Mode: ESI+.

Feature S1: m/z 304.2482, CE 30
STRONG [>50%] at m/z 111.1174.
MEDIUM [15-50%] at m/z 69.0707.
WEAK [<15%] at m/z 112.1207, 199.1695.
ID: [M+NH4]+ of C16H30O4, probably 2,2,4-Trimethyl-1,3-pentadienol diisobutyrate, CC(C)C(=O)OCC(C)(C)C(OC(=O)C(C)C)C(C)C. Likely class: Carboxylic acids and derivatives. (p = 0.87). RT 10.1 min.
Fragment ions: 199.1695 C12H23O2+; 111.1174 C8H15+; 69.0707 C5H9+
Chance of each structure for C16H30O4 [M+NH4]+: 2,2,4-Trimethyl-1,3-pentadienol diisobutyrate, CC(C)C(=O)OCC(C)(C)C(OC(=O)C(C)C)C(C)C 0.87; (3-butanoyloxy-2,2,4-trimethylpentyl) butanoate, CCCC(=O)OCC(C)(C)C(OC(=O)CCC)C(C)C 0.04; other 0.09

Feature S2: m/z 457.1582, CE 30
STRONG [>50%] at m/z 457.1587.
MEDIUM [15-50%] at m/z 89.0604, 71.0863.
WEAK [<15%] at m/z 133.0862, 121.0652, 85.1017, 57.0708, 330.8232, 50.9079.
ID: Likely formula C21H26N2O8 ([M+Na]+, ion C21H26N2NaO8+). This ion alone may not settle the call. (p = 0.88). RT 10.1 min.
Fragment ions: 457.1587 C21H26N2NaO8+ precursor; 133.0862 C6H13O3+; 121.0652 C8H9O+; 89.0604 C4H9O2+; 85.1017 C6H13+; 71.0863 C5H11+; 57.0708 C4H9+

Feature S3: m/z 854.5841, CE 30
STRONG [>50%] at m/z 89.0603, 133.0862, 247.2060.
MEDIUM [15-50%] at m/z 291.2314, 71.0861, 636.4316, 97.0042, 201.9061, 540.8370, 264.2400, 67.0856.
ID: Tentatively CCCCCCCCCc1ccc(OCCOCCOCCOCCOCCOCCOCCOCCOCCOCCOCCOCCOCCOCCO)cc1 (C43H80O15, [M+NH4]+). Likely class: Phenol ethers. (p = 0.54). RT 10.1 min.
Fragment ions: 247.2060 C17H27O+; 133.0862 C6H13O3+; 89.0603 C4H9O2+; 71.0861 C5H11+
Chance of each structure for C43H80O15 [M+NH4]+: CCCCCCCCCc1ccc(OCCOCCOCCOCCOCCOCCOCCOCCOCCOCCOCCOCCOCCOCCO)cc1 0.54; other 0.46

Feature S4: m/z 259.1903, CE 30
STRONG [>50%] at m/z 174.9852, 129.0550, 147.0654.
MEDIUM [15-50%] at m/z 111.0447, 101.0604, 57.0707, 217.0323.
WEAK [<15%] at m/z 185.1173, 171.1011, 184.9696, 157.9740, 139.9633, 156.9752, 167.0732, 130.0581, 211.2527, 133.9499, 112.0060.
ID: Tentatively dibutyladipate, CCCCOC(=O)CCCCC(=O)OCCCC (C14H26O4, [M+H]+). Likely class: Fatty Acyls. (p = 0.54) The spectrum may be mixed. RT 10.1 min.
Fragment ions: 185.1173 C10H17O3+; 171.1011 C9H15O3+; 147.0654 C6H11O4+; 129.0550 C6H9O3+; 111.0447 C6H7O2+; 101.0604 C5H9O2+; 57.0707 C4H9+
Chance of each structure for C14H26O4 [M+H]+: dibutyladipate, CCCCOC(=O)CCCCC(=O)OCCCC 0.54; Diisobutyl adipate, CC(C)COC(=O)CCCCC(=O)OCC(C)C 0.19; other 0.27

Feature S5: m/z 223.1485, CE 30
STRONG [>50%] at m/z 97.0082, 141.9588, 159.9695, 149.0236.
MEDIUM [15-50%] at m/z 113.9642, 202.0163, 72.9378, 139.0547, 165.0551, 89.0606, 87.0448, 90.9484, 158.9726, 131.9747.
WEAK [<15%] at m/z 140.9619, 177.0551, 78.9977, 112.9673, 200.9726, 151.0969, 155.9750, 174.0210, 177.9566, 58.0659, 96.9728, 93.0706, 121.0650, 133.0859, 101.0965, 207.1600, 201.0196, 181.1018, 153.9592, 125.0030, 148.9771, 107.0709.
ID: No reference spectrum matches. No confident formula. RT 10.2 min.

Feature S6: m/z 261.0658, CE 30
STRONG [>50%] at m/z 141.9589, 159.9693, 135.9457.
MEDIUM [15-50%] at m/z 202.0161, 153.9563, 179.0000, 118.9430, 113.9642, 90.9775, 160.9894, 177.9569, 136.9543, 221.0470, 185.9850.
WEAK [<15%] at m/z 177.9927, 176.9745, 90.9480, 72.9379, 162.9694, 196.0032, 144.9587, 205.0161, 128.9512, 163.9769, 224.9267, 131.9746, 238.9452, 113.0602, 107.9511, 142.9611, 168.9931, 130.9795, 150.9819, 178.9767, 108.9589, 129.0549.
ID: Probably not a sample metabolite as such: iron adduct ion, FeC9H19NO4+. (p = 0.83). RT 10.2 min.

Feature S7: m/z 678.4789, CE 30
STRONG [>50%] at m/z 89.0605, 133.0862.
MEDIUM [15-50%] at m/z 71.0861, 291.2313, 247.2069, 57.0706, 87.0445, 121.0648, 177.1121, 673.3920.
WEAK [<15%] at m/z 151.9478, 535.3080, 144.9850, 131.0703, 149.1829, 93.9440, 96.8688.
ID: Tentatively CC(C)CCCCCCc1ccc(OCCOCCOCCOCCOCCOCCOCCOCCOCCOCCO)cc1 or a related isomer (C35H64O11, [M+NH4]+). (p = 0.52). RT 10.2 min.
Fragment ions: 247.2069 C17H27O+; 177.1121 C8H17O4+; 133.0862 C6H13O3+; 131.0703 C6H11O3+; 121.0648 C8H9O+; 89.0605 C4H9O2+; 87.0445 C4H7O2+; 71.0861 C5H11+; 57.0706 C4H9+
Chance of each structure for C35H64O11 [M+NH4]+: CCCCCCCCCc1ccc(OCCOCCOCCOCCOCCOCCOCCOCCOCCOCCO)cc1 0.29; CCCCCCC(C)(C)c1ccc(OCCOCCOCCOCCOCCOCCOCCOCCOCCOCCO)cc1 0.14; CC(C)C(C)CC(C)(C)c1ccc(OCCOCCOCCOCCOCCOCCOCCOCCOCCOCCO)cc1 0.06; CC(C)CCCCCCc1ccc(OCCOCCOCCOCCOCCOCCOCCOCCOCCOCCO)cc1 0.03; other 0.48

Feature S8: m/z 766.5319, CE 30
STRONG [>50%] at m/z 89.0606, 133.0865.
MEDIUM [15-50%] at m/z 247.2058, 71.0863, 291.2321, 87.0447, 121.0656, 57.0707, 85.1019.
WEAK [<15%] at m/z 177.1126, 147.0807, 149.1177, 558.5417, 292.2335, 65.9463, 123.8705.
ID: Tentatively CCCCCCCCCc1ccc(OCCOCCOCCOCCOCCOCCOCCOCCOCCOCCOCCOCCO)cc1 or a related isomer (C39H72O13, [M+NH4]+). Likely class: Phenol ethers. (p = 0.53). RT 10.3 min.
Fragment ions: 291.2321 C19H31O2+; 247.2058 C17H27O+; 177.1126 C8H17O4+; 149.1177 C7H17O3+; 147.0807 C10H11O+; 133.0865 C6H13O3+; 121.0656 C8H9O+; 89.0606 C4H9O2+; 87.0447 C4H7O2+; 85.1019 C6H13+; 71.0863 C5H11+; 57.0707 C4H9+
Chance of each structure for C39H72O13 [M+NH4]+: CCCCCCCCCc1ccc(OCCOCCOCCOCCOCCOCCOCCOCCOCCOCCOCCOCCO)cc1 0.18; CCCCCCC(C)(C)c1ccc(OCCOCCOCCOCCOCCOCCOCCOCCOCCOCCOCCOCCO)cc1 0.10; CCC(C)CCC(CC)c1ccc(OCCOCCOCCOCCOCCOCCOCCOCCOCCOCCOCCOCCO)cc1 0.06; CCCCC(CCCC)c1ccc(OCCOCCOCCOCCOCCOCCOCCOCCOCCOCCOCCOCCO)cc1 0.03; other 0.63

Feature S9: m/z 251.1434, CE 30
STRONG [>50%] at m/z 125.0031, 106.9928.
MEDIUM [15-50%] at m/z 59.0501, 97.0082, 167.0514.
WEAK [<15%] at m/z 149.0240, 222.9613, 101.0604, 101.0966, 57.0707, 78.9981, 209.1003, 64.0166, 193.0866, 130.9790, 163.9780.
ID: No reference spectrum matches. No confident formula. The spectrum may be mixed. RT 10.3 min.

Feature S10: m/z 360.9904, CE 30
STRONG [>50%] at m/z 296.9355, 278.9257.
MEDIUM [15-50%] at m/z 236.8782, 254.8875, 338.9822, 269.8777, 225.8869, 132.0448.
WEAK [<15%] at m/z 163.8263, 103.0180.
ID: Likely inorganic or metal-containing ion. (p = 0.80). RT 10.3 min.

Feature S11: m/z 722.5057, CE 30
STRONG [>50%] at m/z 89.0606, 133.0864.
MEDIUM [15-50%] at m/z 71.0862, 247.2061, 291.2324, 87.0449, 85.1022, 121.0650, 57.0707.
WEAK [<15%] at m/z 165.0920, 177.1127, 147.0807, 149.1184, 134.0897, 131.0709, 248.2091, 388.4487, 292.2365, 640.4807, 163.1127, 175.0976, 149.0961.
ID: Tentatively CCCCCCCCCc1ccc(OCCOCCOCCOCCOCCOCCOCCOCCOCCOCCOCCO)cc1 or a related isomer (C37H68O12, [M+NH4]+). (p = 0.53). RT 10.4 min.
Fragment ions: 640.4807 C36H66NO8+; 291.2324 C19H31O2+; 247.2061 C17H27O+; 177.1127 C8H17O4+; 175.0976 C8H15O4+; 165.0920 C10H13O2+; 163.1127 C11H15O+; 149.1184 C7H17O3+; 149.0961 C10H13O+; 147.0807 C10H11O+; 133.0864 C6H13O3+; 131.0709 C6H11O3+; 121.0650 C8H9O+; 89.0606 C4H9O2+; 87.0449 C4H7O2+; 85.1022 C6H13+; 71.0862 C5H11+; 57.0707 C4H9+
Chance of each structure for C37H68O12 [M+NH4]+: CCCCCCCCCc1ccc(OCCOCCOCCOCCOCCOCCOCCOCCOCCOCCOCCO)cc1 0.37; CCCCCCC(C)(C)c1ccc(OCCOCCOCCOCCOCCOCCOCCOCCOCCOCCOCCO)cc1 0.11; CCC(C)CCC(CC)c1ccc(OCCOCCOCCOCCOCCOCCOCCOCCOCCOCCOCCO)cc1 0.06; other 0.46

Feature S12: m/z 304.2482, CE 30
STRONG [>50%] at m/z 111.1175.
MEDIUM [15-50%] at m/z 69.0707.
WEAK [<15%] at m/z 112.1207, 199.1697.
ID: [M+NH4]+ of C16H30O4, probably 2,2,4-Trimethyl-1,3-pentadienol diisobutyrate, CC(C)C(=O)OCC(C)(C)C(OC(=O)C(C)C)C(C)C. (p = 0.87). RT 10.4 min.
Fragment ions: 199.1697 C12H23O2+; 111.1175 C8H15+; 69.0707 C5H9+
Chance of each structure for C16H30O4 [M+NH4]+: 2,2,4-Trimethyl-1,3-pentadienol diisobutyrate, CC(C)C(=O)OCC(C)(C)C(OC(=O)C(C)C)C(C)C 0.87; (3-butanoyloxy-2,2,4-trimethylpentyl) butanoate, CCCC(=O)OCC(C)(C)C(OC(=O)CCC)C(C)C 0.04; other 0.09

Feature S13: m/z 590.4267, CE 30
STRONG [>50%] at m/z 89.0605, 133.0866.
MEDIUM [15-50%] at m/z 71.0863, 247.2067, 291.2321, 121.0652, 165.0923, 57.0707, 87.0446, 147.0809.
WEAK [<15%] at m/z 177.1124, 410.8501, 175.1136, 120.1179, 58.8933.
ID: Tentatively CCCCCCCCCc1ccc(OCCOCCOCCOCCOCCOCCOCCOCCO)cc1 or a related isomer (C31H56O9, [M+NH4]+). (p = 0.53). RT 10.4 min.
Fragment ions: 291.2321 C19H31O2+; 247.2067 C17H27O+; 165.0923 C10H13O2+; 147.0809 C10H11O+; 121.0652 C8H9O+; 87.0446 C4H7O2+; 71.0863 C5H11+; 57.0707 C4H9+
Chance of each structure for C31H56O9 [M+NH4]+: CCCCCCCCCc1ccc(OCCOCCOCCOCCOCCOCCOCCOCCO)cc1 0.33; CCCCCCC(C)(C)c1ccc(OCCOCCOCCOCCOCCOCCOCCOCCO)cc1 0.07; CCC(C)CCC(CC)c1ccc(OCCOCCOCCOCCOCCOCCOCCOCCO)cc1 0.03; other 0.57

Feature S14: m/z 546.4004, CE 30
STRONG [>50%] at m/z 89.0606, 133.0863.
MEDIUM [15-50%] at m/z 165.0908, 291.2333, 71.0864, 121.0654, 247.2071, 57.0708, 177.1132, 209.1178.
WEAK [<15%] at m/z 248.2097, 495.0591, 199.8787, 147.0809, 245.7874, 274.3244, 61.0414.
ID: Tentatively CCCCCCCCCc1ccc(OCCOCCOCCOCCOCCOCCOCCO)cc1 or a related isomer (C29H52O8, [M+NH4]+). (p = 0.53). RT 10.4 min.
Fragment ions: 291.2333 C19H31O2+; 247.2071 C17H27O+; 209.1178 C12H17O3+; 165.0908 C10H13O2+; 147.0809 C10H11O+; 121.0654 C8H9O+; 71.0864 C5H11+; 57.0708 C4H9+
Chance of each structure for C29H52O8 [M+NH4]+: CCCCCCCCCc1ccc(OCCOCCOCCOCCOCCOCCOCCO)cc1 0.30; CCCCCCC(C)(C)c1ccc(OCCOCCOCCOCCOCCOCCOCCO)cc1 0.06; CCC(C)CCC(CC)c1ccc(OCCOCCOCCOCCOCCOCCOCCO)cc1 0.05; CC(C)CCCCCCc1ccc(OCCOCCOCCOCCOCCOCCOCCO)cc1 0.03; other 0.56

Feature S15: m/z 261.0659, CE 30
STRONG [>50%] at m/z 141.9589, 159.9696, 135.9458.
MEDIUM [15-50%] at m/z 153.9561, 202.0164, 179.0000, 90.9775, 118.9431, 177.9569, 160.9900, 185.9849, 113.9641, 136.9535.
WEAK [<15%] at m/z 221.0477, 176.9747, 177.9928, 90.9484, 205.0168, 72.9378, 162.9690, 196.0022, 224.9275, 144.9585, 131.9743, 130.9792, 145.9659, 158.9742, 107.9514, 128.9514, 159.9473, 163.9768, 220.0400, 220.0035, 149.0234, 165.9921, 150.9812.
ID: Probably not a sample metabolite as such: iron adduct ion, FeC9H19NO4+. (p = 0.83). RT 10.5 min.

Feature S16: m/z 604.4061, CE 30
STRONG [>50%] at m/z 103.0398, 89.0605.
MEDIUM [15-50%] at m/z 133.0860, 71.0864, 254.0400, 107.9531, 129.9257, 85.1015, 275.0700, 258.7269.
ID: Ion formula probably C31H58NO10+. RT 10.5 min.
Fragment ions: 133.0860 C6H13O3+; 103.0398 C4H7O3+; 89.0605 C4H9O2+; 85.1015 C6H13+; 71.0864 C5H11+

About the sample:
Study organism: Reticulitermes speratus
Instrument: Q Exactive
Sample: tissue: Primary king midgut content; organism: Reticulitermes speratus; sex: male; isolate: PKMC_MT548
